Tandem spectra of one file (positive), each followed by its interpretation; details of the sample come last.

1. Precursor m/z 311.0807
92.049 / 148 [C6H6N+ (*c1ccc(N)cc1)]; 108.044 / 314 [C6H6NO+]; 127.050 / 38; 154.061 / 101 [C6H8N3O2+ (*Nc1cc(OC)nc(OC)n1)]; 155.068 / 71; 156.011 / 393 [C6H6NO2S+ (*S(=O)(=O)c1ccc(N)cc1)]; 156.076 / 999 [C6H10N3O2+ (*Nc1cc(OC)nc(OC)n1)]; 157.079 / 71; 173.059 / 76; 218.023 / 83 [C6H8N3O4S+ (*S(=O)(=O)Nc1cc(OC)nc(OC)n1)]; 230.080 / 37; 245.102 / 110 [C12H13N4O2+ (H2O2S lost)]; 311.081 / 214 [precursor]
Result: Likely Sulfadimethoxine, COc1cc(NS(=O)(=O)c2ccc(N)cc2)nc(OC)n1 (C12H14N4O4S, [M+H]+). Likely class: Benzene and substituted derivatives. Confidence 0.79. Elutes at 4.4 min.
Possible structures for C12H14N4O4S [M+H]+ (probability): Sulfadimethoxine, COc1cc(NS(=O)(=O)c2ccc(N)cc2)nc(OC)n1, p=0.79 | sulphamoprine, COc1cc(OC)nc(NS(=O)(=O)c2ccc(N)cc2)n1, p=0.09 | Sulfadoxine, COc1ncnc(NS(=O)(=O)c2ccc(N)cc2)c1OC, p=0.05 | other, p=0.07

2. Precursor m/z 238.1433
109.064 / 71 [C7H9O+]; 119.084 / 38; 121.088 / 35; 136.112 / 236 [C9H14N+]; 137.095 / 36; 148.074 / 147 [C9H10NO+ (C4H10O2 lost)]; 149.081 / 41; 150.127 / 32; 162.092 / 33; 178.122 / 999 [C11H16NO+ (C2H4O2 lost)]; 179.127 / 84; 238.144 / 110 [precursor]
Result: Ion C13H20NO3+, likely [M+H]+ of C13H19NO3; structure open. Confidence 0.86. Elutes at 5.4 min.

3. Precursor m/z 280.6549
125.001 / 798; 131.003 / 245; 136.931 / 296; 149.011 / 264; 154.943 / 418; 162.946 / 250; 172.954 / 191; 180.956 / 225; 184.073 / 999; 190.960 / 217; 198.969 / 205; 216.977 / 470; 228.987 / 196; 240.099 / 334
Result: Reads as inorganic or metal-containing ion. This scan alone may not settle the call. Confidence 0.72. Elutes at 7.1 min.

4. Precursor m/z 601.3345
155.012 / 173; 173.024 / 62; 184.073 / 181; 261.039 / 44 [C13H9O6+]; 267.273 / 54; 335.072 / 55 [C9H20O11P+]; 341.248 / 55; 341.304 / 999 [C21H41O3+]; 342.310 / 192
Result: Likely the lipid LPI 18:0 (C27H53O12P, [M+H]+). Confidence 0.76. Elutes at 7.5 min.

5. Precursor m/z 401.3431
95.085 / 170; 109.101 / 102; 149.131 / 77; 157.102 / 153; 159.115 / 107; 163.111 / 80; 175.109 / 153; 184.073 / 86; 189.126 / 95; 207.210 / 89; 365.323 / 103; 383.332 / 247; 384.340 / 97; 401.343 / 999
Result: Mass differences fit H2O to 383.332, 2 H2O to 365.323. Low-mass fragments fit 157.102 C12H13+, 109.101 C8H13+, 95.085 C7H11+. No formula scored well. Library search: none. Elutes at 9.5 min.

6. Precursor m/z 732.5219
135.117 / 92 [C10H15+]; 184.073 / 999; 279.267 / 151 [C19H35O+]; 334.142 / 92; 335.260 / 973; 336.266 / 188; 339.290 / 250 [C21H39O3+]; 340.295 / 128; 351.253 / 102 [C21H35O4+]; 364.262 / 214; 374.170 / 85 [C17H29NO6P+]; 557.488 / 200; 729.008 / 111; 729.507 / 91
Result: Ion formula probably C39H75NO9P+. Confidence 0.54. Elutes at 9.6 min.

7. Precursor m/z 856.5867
146.982 / 330; 184.074 / 999; 208.001 / 46; 506.364 / 48; 651.532 / 109; 652.537 / 55; 673.521 / 769; 674.524 / 327; 675.524 / 108; 797.511 / 661 [C45H75NaO8P+ (C3H9N lost)]; 798.418 / 41; 798.515 / 318; 799.503 / 83; 856.586 / 990 [precursor]
Result: Composition C48H84NNaO8P+; not identified further. Likely class: Glycerophospholipids. This scan alone may not settle the call. Confidence 0.90. Elutes at 9.7 min.

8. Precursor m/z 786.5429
184.073 / 999; 185.077 / 49; 603.535 / 51 [C39H71O4+]; 605.550 / 64 [C39H73O4+]; 786.543 / 354 [precursor]
Result: Ion formula probably C46H77NO7P+. This scan alone may not settle the call. Confidence 0.65. Elutes at 10.1 min.

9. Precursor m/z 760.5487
179.147 / 39; 184.073 / 999; 185.076 / 72; 277.216 / 64 [C18H29O2+]; 335.260 / 104; 351.252 / 45 [C21H35O4+]; 577.521 / 59 [C37H69O4+]; 601.516 / 42 [C39H69O4+]; 617.518 / 158 [C39H69O5+]; 618.519 / 86 [C35H73NO5P+]; 756.992 / 215; 757.500 / 188; 758.000 / 46; 758.570 / 42
Result: Ion formula probably C41H79NO9P+. Elutes at 10.2 min.

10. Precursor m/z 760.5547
184.073 / 999; 185.075 / 79; 277.215 / 67 [C18H29O2+]; 307.298 / 72 [C21H39O+]; 335.259 / 392 [C21H35O3+]; 336.265 / 91; 392.295 / 74; 585.520 / 75 [C39H69O3+]; 601.525 / 55; 617.515 / 133 [C39H69O5+]; 756.493 / 66; 756.995 / 529; 757.496 / 371; 758.000 / 172
Result: Ion formula probably C41H79NO9P+. Elutes at 10.3 min.

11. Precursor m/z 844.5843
175.134 / 20 [C9H19O3+]; 184.073 / 320; 215.146 / 12; 389.253 / 14; 563.377 / 13; 569.505 / 15; 621.419 / 16; 661.621 / 19 [C45H82NaO+]; 795.543 / 12; 841.650 / 18; 842.588 / 15; 842.645 / 14; 844.583 / 999 [precursor]
Result: Ion formula probably C47H84NNaO8P+. Another ion of the same compound would help confirm this. Confidence 0.72. Elutes at 10.5 min.

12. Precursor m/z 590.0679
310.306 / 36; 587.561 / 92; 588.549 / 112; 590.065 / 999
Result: Reads as inorganic or metal-containing ion. This scan alone may not settle the call. Confidence 0.78. Elutes at 10.7 min.

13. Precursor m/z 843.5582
87.044 / 15 [C4H7O2+]; 184.072 / 127; 341.191 / 14; 417.248 / 19; 475.290 / 14; 533.332 / 21; 591.374 / 18; 649.414 / 31; 708.476 / 13; 820.559 / 18; 821.049 / 26; 821.565 / 16; 840.562 / 14; 843.558 / 999 [precursor]
Result: Ion formula probably C46H81N2NaO8P+. Another ion of the same compound would help confirm this. Confidence 0.72. Elutes at 10.7 min.

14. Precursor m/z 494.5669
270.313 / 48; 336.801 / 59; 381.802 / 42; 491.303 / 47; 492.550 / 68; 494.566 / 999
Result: Ion formula probably C34H72N+. Elutes at 11.1 min.

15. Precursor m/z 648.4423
117.092 / 11 [C6H13O2+]; 282.316 / 10 [C19H40N+]; 337.100 / 9; 389.254 / 13; 409.275 / 9; 447.297 / 13; 467.322 / 15; 505.335 / 8; 621.419 / 13; 648.443 / 999 [precursor]
Result: Ion formula probably C39H63NNaO3S+. This scan alone may not settle the call. Confidence 0.68. Elutes at 11.4 min.

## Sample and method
Source given for the study: food metagenome
MS platform: maXis
Preparation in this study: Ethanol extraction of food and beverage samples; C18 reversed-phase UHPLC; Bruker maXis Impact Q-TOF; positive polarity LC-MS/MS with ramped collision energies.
Material: food and beverage
Method: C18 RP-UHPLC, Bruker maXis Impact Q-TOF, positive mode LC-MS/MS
Extract: ethanol
Study: Global Foodomics dataset 3500
Keywords: food
Accession: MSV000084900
